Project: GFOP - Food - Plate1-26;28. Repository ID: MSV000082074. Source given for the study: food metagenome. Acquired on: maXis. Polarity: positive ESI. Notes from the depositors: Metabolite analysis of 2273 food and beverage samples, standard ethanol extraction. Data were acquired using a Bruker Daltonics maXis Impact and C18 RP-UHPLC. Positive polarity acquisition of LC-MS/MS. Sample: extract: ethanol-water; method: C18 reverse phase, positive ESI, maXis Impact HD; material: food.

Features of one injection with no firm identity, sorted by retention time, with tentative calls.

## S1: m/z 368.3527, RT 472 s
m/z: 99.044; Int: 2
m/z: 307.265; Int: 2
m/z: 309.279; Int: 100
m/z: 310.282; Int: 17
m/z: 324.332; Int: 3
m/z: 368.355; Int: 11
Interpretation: Best ion formula, uncertain: C23H46NO2+. This scan alone may not settle the call. (p = 0.85).
Annotated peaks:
  m/z 309.279 C20H37O2+ (loss of C3H9N)
  m/z 368.355 C23H46NO2+ (precursor)

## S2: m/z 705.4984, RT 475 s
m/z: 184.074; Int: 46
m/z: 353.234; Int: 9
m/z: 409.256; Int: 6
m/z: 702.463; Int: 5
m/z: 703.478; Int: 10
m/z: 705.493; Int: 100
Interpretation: Ranked ion formulas (unconfirmed): C38H75O7P2+ (87% of fragment height).

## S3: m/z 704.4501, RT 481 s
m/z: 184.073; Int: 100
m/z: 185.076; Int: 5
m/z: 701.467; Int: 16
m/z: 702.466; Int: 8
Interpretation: Likely the lipid PS 30:2 (C36H66NO10P, [M+H]+). This scan alone may not settle the call. (p = 0.78).
Annotated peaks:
  m/z 184.073 C5H15NO4P+

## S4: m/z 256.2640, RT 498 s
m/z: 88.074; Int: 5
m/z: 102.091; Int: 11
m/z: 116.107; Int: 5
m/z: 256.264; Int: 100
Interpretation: [M+H]+ of C16H33NO; a weak lead is Palmitamide, CCCCCCCCCCCCCCCC(N)=O or something close to it. Class: Fatty Acyls. (p = 0.62).
Annotated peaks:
  m/z 102.091 C5H12NO+ (loss of C11H22)
  m/z 116.107 C6H14NO+ (loss of C10H20)
  m/z 256.264 C16H34NO+ (precursor)
Candidates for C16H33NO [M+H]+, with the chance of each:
  Palmitamide, CCCCCCCCCCCCCCCC(N)=O, p=0.44
  not listed, p=0.56

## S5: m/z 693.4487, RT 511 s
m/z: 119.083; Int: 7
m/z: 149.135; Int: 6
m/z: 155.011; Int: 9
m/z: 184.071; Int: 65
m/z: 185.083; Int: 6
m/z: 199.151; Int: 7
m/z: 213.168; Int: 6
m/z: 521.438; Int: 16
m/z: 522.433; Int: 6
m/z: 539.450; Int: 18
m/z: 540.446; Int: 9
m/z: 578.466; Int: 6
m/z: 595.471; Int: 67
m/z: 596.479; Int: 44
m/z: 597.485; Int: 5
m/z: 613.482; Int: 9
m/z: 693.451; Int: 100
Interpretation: Neutral losses: HPO3 to 613.482, H3PO4 to 595.471.

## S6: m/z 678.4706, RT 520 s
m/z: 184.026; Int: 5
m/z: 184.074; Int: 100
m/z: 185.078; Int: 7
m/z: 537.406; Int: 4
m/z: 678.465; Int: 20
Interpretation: Likely formula C35H68NO9P ([M+H]+, ion C35H69NO9P+). Class: Glycerophospholipids. (p = 0.72).
Annotated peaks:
  m/z 184.074 C5H15NO4P+
  m/z 678.465 C35H69NO9P+ (precursor)

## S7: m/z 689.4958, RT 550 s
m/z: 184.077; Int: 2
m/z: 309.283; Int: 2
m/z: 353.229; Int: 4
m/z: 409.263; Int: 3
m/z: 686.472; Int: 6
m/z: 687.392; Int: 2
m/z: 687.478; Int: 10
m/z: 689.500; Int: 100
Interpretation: Best ion formula, uncertain: C39H70NaO8+. This scan alone may not settle the call.

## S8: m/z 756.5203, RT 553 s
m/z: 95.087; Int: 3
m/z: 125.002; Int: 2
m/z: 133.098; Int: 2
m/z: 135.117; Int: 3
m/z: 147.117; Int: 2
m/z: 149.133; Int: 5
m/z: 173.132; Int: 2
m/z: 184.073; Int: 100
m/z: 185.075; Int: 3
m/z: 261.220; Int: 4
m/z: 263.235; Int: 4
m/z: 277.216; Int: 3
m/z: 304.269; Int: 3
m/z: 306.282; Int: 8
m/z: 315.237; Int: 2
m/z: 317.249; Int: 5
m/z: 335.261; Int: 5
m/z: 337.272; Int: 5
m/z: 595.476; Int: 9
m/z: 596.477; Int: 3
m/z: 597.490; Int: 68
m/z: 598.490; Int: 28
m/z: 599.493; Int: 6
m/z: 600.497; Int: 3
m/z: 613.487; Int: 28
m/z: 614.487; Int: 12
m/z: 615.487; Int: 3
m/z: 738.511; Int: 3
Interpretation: Best ion formula, uncertain: C41H75NO9P+. (p = 0.65).
Annotated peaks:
  m/z 149.133 C11H17+
  m/z 184.073 C5H15NO4P+
  m/z 263.235 C18H31O+
  m/z 317.249 C21H33O2+
  m/z 337.272 C21H37O3+
  m/z 597.490 C39H65O4+ (loss of C2H10NO5P)
  m/z 614.487 C39H66O5+•

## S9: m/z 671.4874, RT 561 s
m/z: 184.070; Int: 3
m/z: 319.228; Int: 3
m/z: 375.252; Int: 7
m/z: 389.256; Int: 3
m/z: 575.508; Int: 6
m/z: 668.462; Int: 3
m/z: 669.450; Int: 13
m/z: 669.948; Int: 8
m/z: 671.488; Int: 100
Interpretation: Best ion formula, uncertain: C39H68NaO7+. This scan alone may not settle the call.

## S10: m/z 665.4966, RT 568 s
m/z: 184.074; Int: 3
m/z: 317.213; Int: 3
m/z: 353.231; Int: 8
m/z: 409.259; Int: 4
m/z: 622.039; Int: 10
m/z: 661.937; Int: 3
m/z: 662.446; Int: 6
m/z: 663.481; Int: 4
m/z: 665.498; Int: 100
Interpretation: Best ion formula, uncertain: C37H70NaO8+. This scan alone may not settle the call.

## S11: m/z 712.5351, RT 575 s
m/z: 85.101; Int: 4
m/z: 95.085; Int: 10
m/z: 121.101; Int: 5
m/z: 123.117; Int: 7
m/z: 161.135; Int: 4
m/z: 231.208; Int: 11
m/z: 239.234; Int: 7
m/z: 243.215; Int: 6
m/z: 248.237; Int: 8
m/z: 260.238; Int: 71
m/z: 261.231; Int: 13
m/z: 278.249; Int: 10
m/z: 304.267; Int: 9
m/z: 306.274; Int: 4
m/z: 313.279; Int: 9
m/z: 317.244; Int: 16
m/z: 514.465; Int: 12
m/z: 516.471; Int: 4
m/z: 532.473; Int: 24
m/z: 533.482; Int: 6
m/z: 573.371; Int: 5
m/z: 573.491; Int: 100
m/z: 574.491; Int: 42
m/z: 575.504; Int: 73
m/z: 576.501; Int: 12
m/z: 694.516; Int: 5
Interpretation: Tentatively the lipid HexCer 34:3;O3 (C40H73NO9, [M+H]+). (p = 0.65).
Annotated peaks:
  m/z 85.101 C6H13+
  m/z 95.085 C7H11+
  m/z 121.101 C9H13+
  m/z 123.117 C9H15+
  m/z 248.237 C17H30N+
  m/z 260.238 C18H30N+
  m/z 278.249 C18H32NO+
  m/z 532.473 C34H62NO3+ (loss of C6H12O6)
  m/z 573.491 C37H65O4+ (loss of C3H9NO5)
  m/z 575.504 C37H67O4+ (loss of C3H7NO5)
  m/z 576.501 C36H66NO4+ (loss of C4H8O5)

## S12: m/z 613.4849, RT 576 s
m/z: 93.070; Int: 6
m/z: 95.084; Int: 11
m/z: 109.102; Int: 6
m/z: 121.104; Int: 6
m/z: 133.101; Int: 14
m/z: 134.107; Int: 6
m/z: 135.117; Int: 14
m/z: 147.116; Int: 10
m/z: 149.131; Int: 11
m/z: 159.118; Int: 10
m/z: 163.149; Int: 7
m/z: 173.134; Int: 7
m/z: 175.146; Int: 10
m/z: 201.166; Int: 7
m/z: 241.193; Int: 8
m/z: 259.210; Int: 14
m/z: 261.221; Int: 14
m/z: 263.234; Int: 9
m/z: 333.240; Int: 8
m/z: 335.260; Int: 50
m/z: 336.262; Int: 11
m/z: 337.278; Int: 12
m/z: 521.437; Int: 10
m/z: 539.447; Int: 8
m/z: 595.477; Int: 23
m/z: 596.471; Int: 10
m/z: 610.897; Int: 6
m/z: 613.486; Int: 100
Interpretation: Ion formula C39H65O5+; adduct and structure open. This scan alone may not settle the call.

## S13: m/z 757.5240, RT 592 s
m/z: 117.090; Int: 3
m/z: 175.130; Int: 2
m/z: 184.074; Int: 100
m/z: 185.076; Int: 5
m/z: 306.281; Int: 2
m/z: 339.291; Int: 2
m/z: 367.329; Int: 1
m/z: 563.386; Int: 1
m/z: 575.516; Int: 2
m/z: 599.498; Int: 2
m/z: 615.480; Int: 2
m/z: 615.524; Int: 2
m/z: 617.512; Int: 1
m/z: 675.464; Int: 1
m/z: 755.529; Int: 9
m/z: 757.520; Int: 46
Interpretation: Best ion formula, uncertain: C41H75NO9P+. The selected precursor is its M+1 isotope peak. (p = 0.74)

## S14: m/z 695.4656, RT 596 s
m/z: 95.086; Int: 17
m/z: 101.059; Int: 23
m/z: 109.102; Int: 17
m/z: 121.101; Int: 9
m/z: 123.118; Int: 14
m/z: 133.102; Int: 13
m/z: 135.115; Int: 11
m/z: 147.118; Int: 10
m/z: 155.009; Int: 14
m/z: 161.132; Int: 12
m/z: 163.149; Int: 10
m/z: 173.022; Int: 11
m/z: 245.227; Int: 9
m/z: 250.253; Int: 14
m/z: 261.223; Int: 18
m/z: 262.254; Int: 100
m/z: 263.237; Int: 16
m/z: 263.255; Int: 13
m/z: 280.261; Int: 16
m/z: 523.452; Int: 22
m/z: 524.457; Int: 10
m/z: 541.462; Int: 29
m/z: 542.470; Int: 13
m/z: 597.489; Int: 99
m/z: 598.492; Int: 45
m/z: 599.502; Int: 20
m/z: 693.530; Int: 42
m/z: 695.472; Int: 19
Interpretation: Best ion formula, uncertain: C39H68O8P+. (p = 0.50).
Annotated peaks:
  m/z 95.086 C7H11+
  m/z 101.059 C5H9O2+
  m/z 109.102 C8H13+
  m/z 121.101 C9H13+
  m/z 133.102 C10H13+
  m/z 147.118 C11H15+
  m/z 161.132 C12H17+
  m/z 173.022 C3H10O6P+
  m/z 245.227 C18H29+
  m/z 261.223 C18H29O+
  m/z 263.237 C18H31O+
  m/z 541.462 C36H61O3+ (loss of C3H7O5P)
  m/z 542.470 C36H62O3+•
  m/z 597.489 C39H65O4+ (loss of H3PO4)
  m/z 599.502 C39H67O4+ (loss of HO4P)
  m/z 695.472 C39H68O8P+ (precursor)

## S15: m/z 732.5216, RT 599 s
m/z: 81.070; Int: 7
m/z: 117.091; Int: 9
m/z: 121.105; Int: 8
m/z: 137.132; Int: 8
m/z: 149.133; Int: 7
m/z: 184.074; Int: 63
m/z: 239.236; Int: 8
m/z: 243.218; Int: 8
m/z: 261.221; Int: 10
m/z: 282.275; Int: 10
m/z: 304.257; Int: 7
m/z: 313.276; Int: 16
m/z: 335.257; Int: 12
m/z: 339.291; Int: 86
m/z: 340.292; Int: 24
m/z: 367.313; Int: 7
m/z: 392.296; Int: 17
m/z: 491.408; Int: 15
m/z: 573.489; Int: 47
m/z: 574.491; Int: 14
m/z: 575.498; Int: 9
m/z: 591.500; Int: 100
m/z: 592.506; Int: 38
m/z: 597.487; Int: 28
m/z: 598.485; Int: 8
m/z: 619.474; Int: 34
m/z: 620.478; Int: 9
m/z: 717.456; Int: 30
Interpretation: Best ion formula, uncertain: C39H75NO9P+. This scan alone may not settle the call. (p = 0.75).
Annotated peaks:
  m/z 81.070 C6H9+
  m/z 117.091 C6H13O2+
  m/z 137.132 C10H17+
  m/z 149.133 C11H17+
  m/z 184.074 C5H15NO4P+
  m/z 239.236 C16H31O+
  m/z 261.221 C18H29O+
  m/z 335.257 C21H35O3+
  m/z 339.291 C21H39O3+
  m/z 392.296 C27H38NO+
  m/z 491.408 C31H55O4+
  m/z 573.489 C37H65O4+ (loss of C2H10NO5P)
  m/z 591.500 C37H67O5+ (loss of C2H8NO4P)
  m/z 597.487 C32H70O7P+ (loss of C7H5NO2)
  m/z 598.485 C38H64NO4+ (loss of CH11O5P)

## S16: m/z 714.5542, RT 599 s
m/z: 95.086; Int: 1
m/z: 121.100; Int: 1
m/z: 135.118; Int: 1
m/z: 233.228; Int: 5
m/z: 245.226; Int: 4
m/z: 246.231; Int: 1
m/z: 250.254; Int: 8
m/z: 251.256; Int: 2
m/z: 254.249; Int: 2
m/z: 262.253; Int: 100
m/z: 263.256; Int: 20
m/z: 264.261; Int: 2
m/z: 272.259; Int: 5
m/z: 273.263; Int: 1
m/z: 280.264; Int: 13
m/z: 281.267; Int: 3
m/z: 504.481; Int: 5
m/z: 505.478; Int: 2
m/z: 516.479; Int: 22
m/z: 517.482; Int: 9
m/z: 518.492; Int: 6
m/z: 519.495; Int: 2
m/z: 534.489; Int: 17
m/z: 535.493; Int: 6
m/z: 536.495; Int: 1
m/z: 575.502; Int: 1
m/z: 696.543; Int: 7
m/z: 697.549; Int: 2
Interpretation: Tentatively the lipid HexCer 34:2;O3 (C40H75NO9, [M+H]+). (p = 0.53).
Annotated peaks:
  m/z 250.254 C17H32N+
  m/z 262.253 C18H32N+
  m/z 272.259 C16H34NO2+
  m/z 280.264 C18H34NO+
  m/z 516.479 C34H62NO2+ (loss of C6H14O7)
  m/z 518.492 C34H64NO2+ (loss of C6H12O7)
  m/z 534.489 C34H64NO3+ (loss of C6H12O6)
  m/z 696.543 C40H74NO8+ (loss of H2O)

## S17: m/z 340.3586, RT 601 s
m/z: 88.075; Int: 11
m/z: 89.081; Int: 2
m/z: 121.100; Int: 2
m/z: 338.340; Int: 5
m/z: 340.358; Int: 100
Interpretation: Best ion formula, uncertain: C22H46NO+. (p = 0.84).
Annotated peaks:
  m/z 88.075 C4H10NO+
  m/z 340.358 C22H46NO+ (precursor)
Candidates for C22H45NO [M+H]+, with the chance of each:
  Docosanamide, CCCCCCCCCCCCCCCCCCCCCC(N)=O, p=0.22
  not listed, p=0.78

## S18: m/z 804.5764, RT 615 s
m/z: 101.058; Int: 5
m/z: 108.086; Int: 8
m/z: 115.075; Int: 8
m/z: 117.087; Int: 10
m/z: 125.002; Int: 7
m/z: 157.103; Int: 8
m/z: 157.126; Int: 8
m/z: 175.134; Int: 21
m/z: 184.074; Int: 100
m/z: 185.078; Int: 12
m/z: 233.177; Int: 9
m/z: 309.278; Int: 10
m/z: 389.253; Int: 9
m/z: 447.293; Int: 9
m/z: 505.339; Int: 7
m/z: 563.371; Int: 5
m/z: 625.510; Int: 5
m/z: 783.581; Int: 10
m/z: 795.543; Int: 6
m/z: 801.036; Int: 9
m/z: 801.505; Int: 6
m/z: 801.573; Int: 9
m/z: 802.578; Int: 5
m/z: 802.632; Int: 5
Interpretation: Best ion formula, uncertain: C43H83NO10P+. Class: Glycerophospholipids. (p = 0.75).
Annotated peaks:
  m/z 115.075 C6H11O2+
  m/z 184.074 C5H15NO4P+
  m/z 309.278 C20H37O2+
  m/z 389.253 C20H37O7+
  m/z 563.371 C29H56O8P+

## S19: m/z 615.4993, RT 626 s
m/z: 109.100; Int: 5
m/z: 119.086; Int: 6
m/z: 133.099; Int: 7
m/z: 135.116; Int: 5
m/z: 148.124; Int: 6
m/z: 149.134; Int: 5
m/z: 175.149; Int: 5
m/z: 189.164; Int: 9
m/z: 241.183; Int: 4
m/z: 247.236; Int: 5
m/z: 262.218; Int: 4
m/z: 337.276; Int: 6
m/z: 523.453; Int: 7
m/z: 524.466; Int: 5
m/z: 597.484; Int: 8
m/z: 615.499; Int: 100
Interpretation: Ion formula C39H67O5+; adduct and structure open.
